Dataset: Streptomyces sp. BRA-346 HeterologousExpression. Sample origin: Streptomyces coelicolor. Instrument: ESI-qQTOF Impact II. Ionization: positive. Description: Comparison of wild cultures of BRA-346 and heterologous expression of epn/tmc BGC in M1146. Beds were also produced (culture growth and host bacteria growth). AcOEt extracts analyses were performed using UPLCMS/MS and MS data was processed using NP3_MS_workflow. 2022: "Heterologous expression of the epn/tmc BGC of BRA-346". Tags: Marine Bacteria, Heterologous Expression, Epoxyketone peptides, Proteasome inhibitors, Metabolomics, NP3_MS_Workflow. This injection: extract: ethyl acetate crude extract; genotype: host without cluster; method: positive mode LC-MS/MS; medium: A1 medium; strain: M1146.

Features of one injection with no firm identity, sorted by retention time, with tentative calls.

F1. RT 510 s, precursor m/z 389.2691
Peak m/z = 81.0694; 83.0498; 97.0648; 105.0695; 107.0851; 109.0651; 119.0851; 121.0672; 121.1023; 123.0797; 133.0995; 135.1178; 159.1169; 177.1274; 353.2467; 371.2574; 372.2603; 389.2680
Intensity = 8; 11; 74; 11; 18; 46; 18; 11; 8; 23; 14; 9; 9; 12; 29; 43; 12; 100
annotation = C6H9+; C5H7O+; C6H9O+; C8H9+; C8H11+; C7H9O+; C9H11+; -; -; C8H11O+; -; C10H15+; C12H15+; C12H17O+; C24H33O2+ (2 H2O lost); C24H35O3+ (H2O lost); -; precursor
Best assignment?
Tentatively 12beta-Hydroxy-3-oxochol-4-en-24-oic Acid, CC(CCC(=O)O)C1CCC2C3CCC4=CC(=O)CCC4(C)C3CC(O)C12C or a related isomer (C24H36O4, [M+H]+). Estimated probability 0.51.
Candidates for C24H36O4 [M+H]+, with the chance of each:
- 12beta-Hydroxy-3-oxochol-4-en-24-oic Acid, CC(CCC(=O)O)C1CCC2C3CCC4=CC(=O)CCC4(C)C3CC(O)C12C 34%
- 7alpha-hydroxy-3-oxochol-4-en-24-oate, CC(CCC(=O)O)C1CCC2C3C(O)CC4=CC(=O)CCC4(C)C3CCC12C 9%
- CC(CCC(=O)O)C1CCC2C3CCC4=CC(=O)CCC4(C)C3(O)CCC12C 6%
- 6beta-Hydroxy-3-oxochol-4-en-24-oic Acid, CC(CCC(=O)O)C1CCC2C3CC(O)C4=CC(=O)CCC4(C)C3CCC12C 6%
- something else 45%

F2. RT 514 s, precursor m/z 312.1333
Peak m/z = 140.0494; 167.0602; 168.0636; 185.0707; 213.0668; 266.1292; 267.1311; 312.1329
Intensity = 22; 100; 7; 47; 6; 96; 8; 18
annotation = C10H6N+; C11H7N2+; -; C11H9N2O+; -; C16H16N3O+ (CH2O2 lost); -; precursor
What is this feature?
Tentatively CC(C)C(NC(=O)c1cc2c(cn1)[nH]c1ccccc12)C(=O)O (C17H17N3O3, [M+H]+). Estimated probability 0.56.
Candidates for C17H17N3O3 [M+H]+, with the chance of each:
- CC(C)C(NC(=O)c1cc2c(cn1)[nH]c1ccccc12)C(=O)O 56%
- CC(C)C(NC(=O)c1nccc2c1[nH]c1ccccc12)C(=O)O (in silico) 5%
- something else 39%

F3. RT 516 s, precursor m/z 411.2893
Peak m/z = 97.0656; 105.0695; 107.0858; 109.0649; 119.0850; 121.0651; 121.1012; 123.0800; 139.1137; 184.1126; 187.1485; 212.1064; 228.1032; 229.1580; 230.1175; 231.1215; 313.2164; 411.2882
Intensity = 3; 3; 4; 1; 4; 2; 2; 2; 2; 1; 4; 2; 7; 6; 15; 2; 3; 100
annotation = C6H9O+; C8H9+; C8H11+; C7H9O+; C9H11+; C8H9O+; C9H13+; C8H11O+; -; -; C14H19+; -; -; C16H21O+; -; -; C21H29O2+ (C6H10O lost); precursor
Best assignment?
Ion formula probably C27H39O3+. The call may need more than this one scan. Estimated probability 0.69.

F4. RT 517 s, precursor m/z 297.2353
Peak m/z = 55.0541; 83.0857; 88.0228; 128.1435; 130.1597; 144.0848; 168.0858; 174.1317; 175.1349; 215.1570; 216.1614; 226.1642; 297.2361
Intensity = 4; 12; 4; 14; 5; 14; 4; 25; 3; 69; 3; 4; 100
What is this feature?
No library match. Tentative formulas, best first: C17H33N2S+ (67% of fragment height). If right, neutral C17H32N2S, [M+H]+. If C17H33N2S+: fragment formulas: 215.1570 C11H23N2S+, 174.1317 C9H20NS+, 144.0848 C7H14NS+, 130.1597 C8H20N+, 128.1435 C8H18N+, 83.0857 C6H11+, 55.0541 C4H7+.

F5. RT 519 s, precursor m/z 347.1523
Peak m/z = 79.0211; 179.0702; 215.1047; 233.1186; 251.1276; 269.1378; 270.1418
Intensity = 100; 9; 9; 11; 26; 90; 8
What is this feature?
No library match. Tentative formulas, best first: C16H27O6S+ (67% of fragment height).

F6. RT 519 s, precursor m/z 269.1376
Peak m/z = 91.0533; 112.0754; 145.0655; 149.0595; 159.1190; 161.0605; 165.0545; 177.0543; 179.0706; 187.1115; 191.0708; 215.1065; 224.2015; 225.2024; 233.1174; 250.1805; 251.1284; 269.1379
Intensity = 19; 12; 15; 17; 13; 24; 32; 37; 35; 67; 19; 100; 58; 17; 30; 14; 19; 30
annotation = C7H7+; -; C10H9O+; C9H9O2+; -; -; C9H9O3+; -; C10H11O3+ (C4H10O2 lost); C13H15O+ (CH6O4 lost); C11H11O3+ (C3H10O2 lost); C14H15O2+ (3 H2O lost); -; -; C14H17O3+ (2 H2O lost); -; C14H19O4+ (H2O lost); precursor
What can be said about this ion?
Ion C14H21O5+, likely [M+H]+ of C14H20O5; structure open. Estimated probability 0.83.

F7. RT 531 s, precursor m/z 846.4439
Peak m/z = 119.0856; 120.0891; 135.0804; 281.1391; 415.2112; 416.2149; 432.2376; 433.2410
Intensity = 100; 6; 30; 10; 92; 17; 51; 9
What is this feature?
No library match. No confident formula. Fragments with one fitting formula: 135.0804 C9H11O+, 119.0856 C9H11+.

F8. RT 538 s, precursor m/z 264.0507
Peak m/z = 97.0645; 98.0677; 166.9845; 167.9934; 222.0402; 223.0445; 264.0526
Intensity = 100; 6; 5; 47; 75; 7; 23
annotation = C6H9O+; -; -; C7H6NS2+ (C6H8O lost); C11H12NS2+ (C2H2O lost); -; precursor
Annotation?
Ion C13H14NOS2+, likely [M+H]+ of C13H13NOS2; structure open. Estimated probability 0.76.

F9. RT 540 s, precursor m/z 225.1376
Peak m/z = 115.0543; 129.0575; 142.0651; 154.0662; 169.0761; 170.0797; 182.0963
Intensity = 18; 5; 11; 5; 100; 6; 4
annotation = C9H7+; -; C10H8N+ (C5H9N lost); -; C11H9N2+ (C4H8 lost); -; C13H12N+ (C2H5N lost)
Which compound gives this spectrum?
Ion C15H17N2+, likely [M+H]+ of C15H16N2; structure open. Likely class: Indoles and derivatives. Estimated probability 0.71.
Candidates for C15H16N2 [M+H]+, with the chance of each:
- 3-cyanomethyl-6-prenylindole, CC(C)=CCc1ccc2c(CC#N)c[nH]c2c1 18%
- 5-DMAIAN, CC(C)=CCc1ccc2[nH]cc(CC#N)c2c1 11%
- something else 71%

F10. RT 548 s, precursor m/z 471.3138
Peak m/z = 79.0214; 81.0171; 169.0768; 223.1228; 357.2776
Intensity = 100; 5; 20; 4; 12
annotation = C2H7OS+; -; -; -; C24H37O2+
What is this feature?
Ion formula probably C26H47O5S+. Estimated probability 0.65.

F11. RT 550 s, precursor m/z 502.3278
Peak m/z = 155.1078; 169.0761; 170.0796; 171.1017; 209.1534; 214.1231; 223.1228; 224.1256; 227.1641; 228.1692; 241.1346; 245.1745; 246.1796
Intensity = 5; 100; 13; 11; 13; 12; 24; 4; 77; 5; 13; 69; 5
annotation = -; C11H9N2+; -; C9H15O3+; C13H21O2+; C14H16NO+; C15H15N2+; -; C13H23O3+; -; -; C13H25O4+; -
What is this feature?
Ion formula probably C28H44N3O5+. Estimated probability 0.65.

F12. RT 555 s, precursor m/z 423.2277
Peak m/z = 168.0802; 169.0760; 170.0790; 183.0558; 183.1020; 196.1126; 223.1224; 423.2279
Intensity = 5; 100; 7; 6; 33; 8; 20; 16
annotation = C12H10N+; C11H9N2+; -; C11H7N2O+; C10H15O3+; C14H14N+; C15H15N2+; precursor
What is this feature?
Ion formula probably C25H31N2O4+. Estimated probability 0.66.

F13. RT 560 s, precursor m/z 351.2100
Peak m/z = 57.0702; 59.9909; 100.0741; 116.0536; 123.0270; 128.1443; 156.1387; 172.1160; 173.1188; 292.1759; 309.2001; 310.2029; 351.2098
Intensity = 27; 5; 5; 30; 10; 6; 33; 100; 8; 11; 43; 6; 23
annotation = C4H9+; CH2NS+; -; C5H10NS+; C7H7S+; C8H18N+; C9H18NO+; C9H18NS+; -; -; C17H29N2OS+ (C2H2O lost); -; precursor
Which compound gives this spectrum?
Ion C19H31N2O2S+, likely [M+H]+ of C19H30N2O2S; structure open. Estimated probability 0.83.

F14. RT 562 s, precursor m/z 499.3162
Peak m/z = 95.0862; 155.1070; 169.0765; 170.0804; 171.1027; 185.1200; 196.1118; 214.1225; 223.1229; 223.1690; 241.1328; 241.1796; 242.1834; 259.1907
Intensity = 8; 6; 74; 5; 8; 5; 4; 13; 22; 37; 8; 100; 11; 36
annotation = C7H11+; C9H15O2+; C11H9N2+; -; -; -; C14H14N+; C14H16NO+; C15H15N2+; C14H23O2+; C15H17N2O+; C14H25O3+; -; C14H27O4+
Annotation?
Ion formula probably C29H43N2O5+. Estimated probability 0.58.

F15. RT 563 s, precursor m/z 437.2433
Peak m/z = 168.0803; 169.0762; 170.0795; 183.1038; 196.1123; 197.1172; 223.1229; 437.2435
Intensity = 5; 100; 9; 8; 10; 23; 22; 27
annotation = C12H10N+; C11H9N2+; -; -; C14H14N+; C11H17O3+; C15H15N2+; precursor
What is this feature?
Ion formula probably C26H33N2O4+. Estimated probability 0.57.

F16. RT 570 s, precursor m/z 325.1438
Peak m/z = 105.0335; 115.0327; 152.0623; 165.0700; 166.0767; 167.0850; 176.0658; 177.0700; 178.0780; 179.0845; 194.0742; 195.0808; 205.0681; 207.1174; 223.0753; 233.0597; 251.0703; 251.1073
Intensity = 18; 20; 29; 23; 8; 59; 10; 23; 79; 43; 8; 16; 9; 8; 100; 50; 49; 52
annotation = C7H5O+; -; C12H8+•; C13H9+; -; C13H11+; -; C14H9+; C14H10+•; -; -; C14H11O+; -; C16H15+; C15H11O2+; -; C16H11O3+ (C4H10O lost); C17H15O2+ (C3H6O2 lost)
Identity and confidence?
Tentatively diethyl (E)-2,3-diphenylbut-2-enedioate, CCOC(=O)C(=C(C(=O)OCC)c1ccccc1)c1ccccc1 (C20H20O4, [M+H]+). Estimated probability 0.57.
Candidates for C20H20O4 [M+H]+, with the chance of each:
- diethyl (E)-2,3-diphenylbut-2-enedioate, CCOC(=O)C(=C(C(=O)OCC)c1ccccc1)c1ccccc1 57%
- something else 43%

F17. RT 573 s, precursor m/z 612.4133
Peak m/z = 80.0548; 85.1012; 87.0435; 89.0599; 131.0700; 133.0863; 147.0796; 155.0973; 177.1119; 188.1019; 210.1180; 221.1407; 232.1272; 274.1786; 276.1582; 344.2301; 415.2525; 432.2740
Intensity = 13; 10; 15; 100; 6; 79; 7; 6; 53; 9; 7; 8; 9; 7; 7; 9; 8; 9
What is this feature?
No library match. No confident formula. Fragments with one fitting formula: 133.0863 C6H13O3+, 131.0700 C6H11O3+, 89.0599 C4H9O2+, 87.0435 C4H7O2+, 85.1012 C6H13+. Commonly read as 133.0863 (polyethylene glycol unit), 89.0599 (polyethylene glycol unit), though other structures fit.

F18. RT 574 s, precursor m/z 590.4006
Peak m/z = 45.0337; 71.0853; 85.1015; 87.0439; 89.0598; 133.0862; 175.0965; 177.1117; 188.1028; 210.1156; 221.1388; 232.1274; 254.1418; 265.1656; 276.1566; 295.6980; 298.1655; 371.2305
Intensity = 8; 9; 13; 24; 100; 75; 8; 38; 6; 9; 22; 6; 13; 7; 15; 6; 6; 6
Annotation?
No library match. Tentative formulas, best first: C29H56N3O9+ (90% of fragment height). Fragments with one fitting formula: 133.0862 C6H13O3+, 89.0598 C4H9O2+, 87.0439 C4H7O2+, 85.1015 C6H13+, 71.0853 C5H11+, 45.0337 C2H5O+. Commonly read as 133.0862 (polyethylene glycol unit), 89.0598 (polyethylene glycol unit), though other structures fit.

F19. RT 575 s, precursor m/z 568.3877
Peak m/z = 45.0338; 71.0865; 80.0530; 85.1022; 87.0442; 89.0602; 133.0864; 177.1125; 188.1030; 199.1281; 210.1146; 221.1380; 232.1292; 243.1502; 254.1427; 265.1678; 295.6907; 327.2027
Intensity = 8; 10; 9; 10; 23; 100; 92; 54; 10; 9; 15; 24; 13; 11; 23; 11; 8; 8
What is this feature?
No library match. No confident formula. Fragments with one fitting formula: 133.0864 C6H13O3+, 89.0602 C4H9O2+, 87.0442 C4H7O2+, 45.0338 C2H5O+. Commonly read as 133.0864 (polyethylene glycol unit), 89.0602 (polyethylene glycol unit), though other structures fit.

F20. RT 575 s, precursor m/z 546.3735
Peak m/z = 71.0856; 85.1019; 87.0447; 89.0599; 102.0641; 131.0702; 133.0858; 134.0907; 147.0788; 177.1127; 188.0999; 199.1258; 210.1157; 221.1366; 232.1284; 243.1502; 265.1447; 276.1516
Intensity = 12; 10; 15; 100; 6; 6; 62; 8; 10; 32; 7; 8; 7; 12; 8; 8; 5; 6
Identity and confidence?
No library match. No confident formula. Fragments with one fitting formula: 133.0858 C6H13O3+, 131.0702 C6H11O3+, 89.0599 C4H9O2+, 87.0447 C4H7O2+, 71.0856 C5H11+. Commonly read as 133.0858 (polyethylene glycol unit), 89.0599 (polyethylene glycol unit), though other structures fit.

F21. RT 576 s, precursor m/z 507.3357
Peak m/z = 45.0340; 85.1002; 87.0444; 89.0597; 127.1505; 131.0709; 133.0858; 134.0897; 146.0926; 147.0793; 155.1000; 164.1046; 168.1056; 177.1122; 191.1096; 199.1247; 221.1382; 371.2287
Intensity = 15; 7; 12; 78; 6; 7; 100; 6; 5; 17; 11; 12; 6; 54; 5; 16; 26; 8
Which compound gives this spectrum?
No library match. No confident formula. Fragments with one fitting formula: 133.0858 C6H13O3+, 131.0709 C6H11O3+, 89.0597 C4H9O2+, 87.0444 C4H7O2+, 45.0340 C2H5O+. Commonly read as 133.0858 (polyethylene glycol unit), 89.0597 (polyethylene glycol unit), though other structures fit.

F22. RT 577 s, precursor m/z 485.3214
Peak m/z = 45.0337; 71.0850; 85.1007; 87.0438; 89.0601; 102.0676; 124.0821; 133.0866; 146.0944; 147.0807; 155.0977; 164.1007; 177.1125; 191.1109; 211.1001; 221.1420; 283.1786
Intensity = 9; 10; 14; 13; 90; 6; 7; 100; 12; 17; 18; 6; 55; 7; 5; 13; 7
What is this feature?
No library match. No confident formula. Fragments with one fitting formula: 89.0601 C4H9O2+, 87.0438 C4H7O2+, 85.1007 C6H13+, 71.0850 C5H11+, 45.0337 C2H5O+. Commonly read as 89.0601 (polyethylene glycol unit), though other structures fit.

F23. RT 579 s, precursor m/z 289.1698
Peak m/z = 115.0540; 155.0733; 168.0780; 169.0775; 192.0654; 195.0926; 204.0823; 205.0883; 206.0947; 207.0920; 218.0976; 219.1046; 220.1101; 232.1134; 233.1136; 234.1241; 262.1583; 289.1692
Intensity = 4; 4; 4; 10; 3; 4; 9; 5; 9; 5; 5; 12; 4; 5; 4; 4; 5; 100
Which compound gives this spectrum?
Ion formula probably C20H21N2+.

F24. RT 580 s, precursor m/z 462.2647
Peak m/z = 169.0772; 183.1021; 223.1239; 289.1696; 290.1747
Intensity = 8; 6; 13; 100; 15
annotation = -; -; C15H15N2+; C20H21N2+; -
What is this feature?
Ion formula probably C30H32N5+. This scan alone may not settle the call. Estimated probability 0.78.
Candidates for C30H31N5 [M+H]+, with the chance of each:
- Cc1ccc(N(C=NN=C(N)N(c2ccc(C)cc2)c2ccc(C)cc2)c2ccc(C)cc2)cc1 25%
- something else 75%

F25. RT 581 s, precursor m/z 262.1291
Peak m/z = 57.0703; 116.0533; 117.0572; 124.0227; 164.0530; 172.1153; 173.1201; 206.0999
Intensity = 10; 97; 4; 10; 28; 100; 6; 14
annotation = C4H9+; C5H10NS+; -; -; -; C9H18NS+ (C3H6OS lost); -; -
What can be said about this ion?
Ion C12H24NOS2+, likely [M+H]+ of C12H23NOS2; structure open. Estimated probability 0.83.
Candidates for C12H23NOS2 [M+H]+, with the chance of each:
- CCCCN(CCCC)C(=S)SCC(C)=O (in silico) 15%
- CCCCN(CCCC)C(=S)SCC1CO1 (in silico) 3%
- something else 82%
